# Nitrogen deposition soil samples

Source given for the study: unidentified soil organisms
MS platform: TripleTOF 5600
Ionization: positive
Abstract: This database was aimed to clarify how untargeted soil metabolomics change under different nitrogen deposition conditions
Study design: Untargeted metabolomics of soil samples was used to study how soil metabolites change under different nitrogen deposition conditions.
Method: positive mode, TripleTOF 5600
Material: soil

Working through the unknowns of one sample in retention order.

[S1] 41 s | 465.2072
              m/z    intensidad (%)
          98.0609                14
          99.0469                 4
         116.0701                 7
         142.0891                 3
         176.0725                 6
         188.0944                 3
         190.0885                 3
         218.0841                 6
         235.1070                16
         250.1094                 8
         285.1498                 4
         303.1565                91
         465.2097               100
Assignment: Tentatively COC1=C(NC(CCC(N)=O)COC2OC(CO)C(O)C(O)C2O)CC(O)(CO)CC1=O or a related isomer (C19H32N2O11, [M+H]+).
Peaks: 465.2097 C19H33N2O11+ precursor; 303.1565 C13H23N2O6+; 285.1498 C18H21O3+; 250.1094 C13H16NO4+; 235.1070 C12H15N2O3+; 176.0725 C10H10NO2+; 116.0701 C5H10NO2+; 98.0609 C5H8NO+
Ranked candidates for C19H32N2O11 [M+H]+: 0.38 COC1=C(NC(CCC(N)=O)COC2OC(CO)C(O)C(O)C2O)CC(O)(CO)CC1=O; 0.18 COC1=C(NC(CCC(N)=O)COC2C(CO)OC(O)C(O)C2O)CC(O)(CO)CC1=O; 0.03 COC1=C(NC(CO)CCC(N)=O)CC(CO)(OC2C(CO)OC(O)C(O)C2O)CC1=O; 0.41 none of these

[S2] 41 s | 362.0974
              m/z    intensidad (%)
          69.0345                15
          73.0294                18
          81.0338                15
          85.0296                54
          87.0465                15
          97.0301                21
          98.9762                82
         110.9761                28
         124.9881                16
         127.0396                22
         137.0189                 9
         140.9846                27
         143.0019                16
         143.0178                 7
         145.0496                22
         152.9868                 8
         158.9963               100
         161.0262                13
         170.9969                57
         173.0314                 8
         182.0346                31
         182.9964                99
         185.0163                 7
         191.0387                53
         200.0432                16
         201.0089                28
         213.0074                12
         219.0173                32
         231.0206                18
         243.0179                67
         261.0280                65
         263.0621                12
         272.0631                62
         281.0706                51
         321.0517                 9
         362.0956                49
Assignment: Neutral losses: C6H10O5 to 200.0432, C6H12O6 to 182.0346. Fragments with one fitting formula: 97.0301 C5H5O2+, 85.0296 C4H5O2+, 73.0294 C3H5O2+.

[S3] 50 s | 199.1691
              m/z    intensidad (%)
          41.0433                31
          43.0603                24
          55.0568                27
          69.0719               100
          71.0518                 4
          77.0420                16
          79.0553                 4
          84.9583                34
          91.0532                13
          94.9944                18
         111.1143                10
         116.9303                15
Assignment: Best ion formula, uncertain: C12H23O2+. This spectrum alone may not be enough to confirm it. Some main peaks are unassigned, so the spectrum may be mixed.

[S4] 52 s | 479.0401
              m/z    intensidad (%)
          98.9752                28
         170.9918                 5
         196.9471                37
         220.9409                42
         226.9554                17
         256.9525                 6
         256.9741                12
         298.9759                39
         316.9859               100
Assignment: Neutral losses: C6H10O5 to 316.9859, C6H12O6 to 298.9759.

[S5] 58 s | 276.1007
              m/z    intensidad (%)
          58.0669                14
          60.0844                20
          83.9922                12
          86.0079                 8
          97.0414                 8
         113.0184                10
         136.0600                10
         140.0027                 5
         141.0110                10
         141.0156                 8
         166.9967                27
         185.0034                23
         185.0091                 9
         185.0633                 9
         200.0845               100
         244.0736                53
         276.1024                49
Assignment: Ranked ion formulas (unconfirmed): C11H19NO5P+ (score 0.16, explains 54%). Neutral losses: CH4O to 244.0736.

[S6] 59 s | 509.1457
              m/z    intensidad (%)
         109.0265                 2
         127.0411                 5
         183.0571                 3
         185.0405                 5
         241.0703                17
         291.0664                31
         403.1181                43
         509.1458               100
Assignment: Ion C18H30NaO15+, likely [M+Na]+ of C18H30O15; structure open. A better scan would help confirm this.
Peaks: 509.1458 C18H30NaO15+ precursor; 403.1181 C15H24NaO11+; 291.0664 C9H16NaO9+; 109.0265 C4H6NaO2+

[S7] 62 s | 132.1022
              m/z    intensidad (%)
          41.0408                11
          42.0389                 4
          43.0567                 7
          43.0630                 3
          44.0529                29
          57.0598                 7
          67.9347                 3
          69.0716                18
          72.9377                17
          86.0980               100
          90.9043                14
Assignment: Ion C6H14NO2+, likely [M+H]+ of C6H13NO2; structure open. Class: Carboxylic acids and derivatives. A better scan would help confirm this.
Peaks: 86.0980 C5H12N+ loss of CH2O2
Ranked candidates for C6H13NO2 [M+H]+: 0.35 Isoleucine, CCC(C)C(N)C(=O)O; 0.06 Leucine, CC(C)CC(N)C(=O)O; 0.59 none of these

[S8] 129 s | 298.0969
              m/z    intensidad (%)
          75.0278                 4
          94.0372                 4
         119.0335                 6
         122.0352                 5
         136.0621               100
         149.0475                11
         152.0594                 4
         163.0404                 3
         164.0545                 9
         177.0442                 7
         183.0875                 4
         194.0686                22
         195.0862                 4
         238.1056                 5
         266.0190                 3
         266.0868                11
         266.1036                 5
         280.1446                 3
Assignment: Tentatively 5'-methylthioadenosine, CSCC1OC(n2cnc3c(N)ncnc32)C(O)C1O or a related isomer (C11H15N5O3S, [M+H]+).
Peaks: 194.0686 C7H8N5O2+; 183.0875 C7H11N4O2+; 177.0442 C4H9N4O2S+; 164.0545 C9H10NS+; 136.0621 C5H6N5+; 122.0352 C5H4N3O+; 75.0278 C3H7S+
Ranked candidates for C11H15N5O3S [M+H]+: 0.45 5'-methylthioadenosine, CSCC1OC(n2cnc3c(N)ncnc32)C(O)C1O; 0.55 none of these

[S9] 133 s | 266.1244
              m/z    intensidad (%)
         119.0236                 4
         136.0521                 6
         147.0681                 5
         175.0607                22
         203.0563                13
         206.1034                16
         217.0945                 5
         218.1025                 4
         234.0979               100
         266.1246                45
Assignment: Ion C11H16N5O3+, likely [M+H]+ of C11H15N5O3; structure open.
Peaks: 266.1246 C11H16N5O3+ precursor; 234.0979 C10H12N5O2+ loss of CH4O; 206.1034 C9H12N5O+ loss of C2H4O2; 203.0563 C9H7N4O2+ loss of C2H9NO; 175.0607 C8H7N4O+ loss of C3H9NO2

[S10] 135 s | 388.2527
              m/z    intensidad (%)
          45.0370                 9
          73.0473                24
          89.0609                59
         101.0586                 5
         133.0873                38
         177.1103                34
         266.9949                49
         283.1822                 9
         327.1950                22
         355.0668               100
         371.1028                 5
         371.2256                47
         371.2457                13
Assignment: Composition C16H38NO9+; not identified further. A better scan would help confirm this. Some main peaks are unassigned, so the spectrum may be mixed.

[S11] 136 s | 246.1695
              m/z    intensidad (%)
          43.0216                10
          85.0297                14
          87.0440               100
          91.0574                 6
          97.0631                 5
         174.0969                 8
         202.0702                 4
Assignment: Ranked ion formulas (unconfirmed): C12H24NO4+ (score 0.55, explains 42%). Assuming C12H24NO4+: main product ions: 87.0440 C4H7O2+, 85.0297 C4H5O2+.

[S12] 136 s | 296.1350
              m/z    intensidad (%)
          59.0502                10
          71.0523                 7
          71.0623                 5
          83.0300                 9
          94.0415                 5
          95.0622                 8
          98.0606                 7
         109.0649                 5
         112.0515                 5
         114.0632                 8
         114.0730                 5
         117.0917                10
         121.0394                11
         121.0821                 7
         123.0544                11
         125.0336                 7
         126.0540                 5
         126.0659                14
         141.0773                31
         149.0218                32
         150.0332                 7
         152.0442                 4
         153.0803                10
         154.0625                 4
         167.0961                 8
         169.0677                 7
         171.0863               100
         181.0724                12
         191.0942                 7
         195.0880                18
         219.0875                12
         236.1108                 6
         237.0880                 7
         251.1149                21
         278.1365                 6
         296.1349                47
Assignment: Ion C12H18N5O4+, likely [M+H]+ of C12H17N5O4; structure open.
Peaks: 296.1349 C12H18N5O4+ precursor; 251.1149 C11H15N4O3+ loss of CH3NO; 237.0880 C11H13N2O4+ loss of CH5N3; 219.0875 C10H11N4O2+ loss of C2H7NO2; 195.0880 C8H11N4O2+; 181.0724 C7H9N4O2+; 171.0863 C6H11N4O2+; 152.0442 C6H6N3O2+; 141.0773 C5H9N4O+; 126.0659 C5H8N3O+; 123.0544 C6H7N2O+; 121.0394 C6H5N2O+; 117.0917 C6H13O2+; 112.0515 C4H6N3O+; 109.0649 C7H9O+; 98.0606 C5H8NO+; 59.0502 C3H7O+

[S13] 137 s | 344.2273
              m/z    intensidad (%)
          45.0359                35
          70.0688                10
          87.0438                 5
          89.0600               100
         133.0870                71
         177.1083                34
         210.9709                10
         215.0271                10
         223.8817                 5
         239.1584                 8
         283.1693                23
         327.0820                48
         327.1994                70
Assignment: Neutral losses: NH3 to 327.1994. Fragments with one fitting formula: 89.0600 C4H9O2+. Possible markers: 89.0600 (polyethylene glycol unit).

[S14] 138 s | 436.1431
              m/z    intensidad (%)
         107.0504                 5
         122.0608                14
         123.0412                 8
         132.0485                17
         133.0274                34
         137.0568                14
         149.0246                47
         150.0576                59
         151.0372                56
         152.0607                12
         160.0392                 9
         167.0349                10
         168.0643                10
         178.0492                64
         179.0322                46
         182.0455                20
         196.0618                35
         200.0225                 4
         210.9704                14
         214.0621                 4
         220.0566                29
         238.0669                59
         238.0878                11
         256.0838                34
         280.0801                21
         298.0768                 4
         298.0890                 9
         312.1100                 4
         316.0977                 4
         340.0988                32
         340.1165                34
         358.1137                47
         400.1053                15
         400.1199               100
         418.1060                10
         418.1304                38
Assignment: Ion C17H26NO12+, likely [M+H]+ of C17H25NO12; structure open. A better scan would help confirm this.
Peaks: 358.1137 C15H20NO9+ loss of C2H6O3; 312.1100 C14H18NO7+; 298.0768 C9H16NO10+; 256.0838 C11H14NO6+; 238.0878 C15H12NO2+; 210.9704 C4H3O10+; 196.0618 C9H10NO4+; 182.0455 C8H8NO4+; 178.0492 C9H8NO3+; 168.0643 C8H10NO3+; 167.0349 C8H7O4+; 160.0392 C9H6NO2+; 149.0246 C8H5O3+; 133.0274 C8H5O2+; 122.0608 C7H8NO+; 107.0504 C7H7O+
Ranked candidates for C17H25NO12 [M+H]+: 0.42 CC(=O)NC1C(O)CC(O)(C(=O)O)OC1C(OC(C)=O)C(COC(C)=O)OC(C)=O; 0.20 CC(=O)NC1C(OC(C)=O)CC(O)(C(=O)O)OC1C(OC(C)=O)C(O)COC(C)=O; 0.05 CC(=O)NC1C(OC(C)=O)CC(O)(C(=O)O)OC1C(O)C(COC(C)=O)OC(C)=O; 0.33 none of these

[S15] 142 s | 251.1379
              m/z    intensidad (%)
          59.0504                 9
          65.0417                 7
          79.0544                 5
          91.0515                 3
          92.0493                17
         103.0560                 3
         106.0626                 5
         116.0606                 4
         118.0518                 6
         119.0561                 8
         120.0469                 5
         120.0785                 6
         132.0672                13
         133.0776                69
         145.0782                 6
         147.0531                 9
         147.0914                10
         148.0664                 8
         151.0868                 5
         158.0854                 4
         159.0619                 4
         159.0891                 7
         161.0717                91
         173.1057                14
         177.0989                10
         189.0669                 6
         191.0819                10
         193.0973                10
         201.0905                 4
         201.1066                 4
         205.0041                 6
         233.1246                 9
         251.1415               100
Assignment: Best ion formula, uncertain: C13H19N2O3+.
Peaks: 251.1415 C13H19N2O3+ precursor; 193.0973 C10H13N2O2+ loss of C3H6O; 191.0819 C10H11N2O2+ loss of C3H8O; 189.0669 C10H9N2O2+ loss of C3H10O; 161.0717 C9H9N2O+ loss of C4H10O2; 151.0868 C8H11N2O+; 147.0914 C9H11N2+; 133.0776 C8H9N2+; 132.0672 C5H10NO3+; 92.0493 C6H6N+; 79.0544 C6H7+; 59.0504 C3H7O+
